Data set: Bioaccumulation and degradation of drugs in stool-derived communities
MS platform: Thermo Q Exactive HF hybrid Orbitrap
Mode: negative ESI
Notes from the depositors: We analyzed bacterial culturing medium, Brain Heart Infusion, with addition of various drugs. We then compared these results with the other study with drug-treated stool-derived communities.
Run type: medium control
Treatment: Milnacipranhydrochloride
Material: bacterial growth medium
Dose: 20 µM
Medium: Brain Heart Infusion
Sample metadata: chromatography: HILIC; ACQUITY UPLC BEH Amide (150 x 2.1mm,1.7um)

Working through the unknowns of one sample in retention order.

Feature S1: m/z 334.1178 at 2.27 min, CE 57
74.024 19 C2H4NO2-
82.100 13
298.139 100 C13H20N3O5- loss of HCl
Interpretation: C13H21ClN3O5-; most likely C13H21N3O5 as [M+Cl]-. No structure assigned. Another ion of the same compound would help confirm this.

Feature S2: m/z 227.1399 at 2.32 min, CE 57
82.065 3 C5H8N- loss of C6H11NO3
114.055 22 C5H8NO2- loss of C6H11NO
130.086 6 C6H12NO2- loss of C5H7NO
155.118 2 C8H15N2O- loss of C3H4O2
183.150 6 C10H19N2O- loss of CO2
227.140 100 C11H19N2O3- (precursor)
Interpretation: [M-H]- of C11H20N2O3; a weak lead is H-Ile-Pro-OH, CCC(C)C(N)C(=O)N1CCCC1C(=O)O or something close to it. Class: Carboxylic acids and derivatives.
Structure candidates for C11H20N2O3 [M-H]-, most likely first: Leucylproline, CC(C)CC(N)C(=O)N1CCCC1C(=O)O: 30%; H-Ile-Pro-OH, CCC(C)C(N)C(=O)N1CCCC1C(=O)O: 18%; something else: 52%

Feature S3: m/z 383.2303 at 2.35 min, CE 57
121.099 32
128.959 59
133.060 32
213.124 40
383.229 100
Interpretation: Ion formula C18H31N4O5-; adduct and structure open. This scan alone may not settle the call.
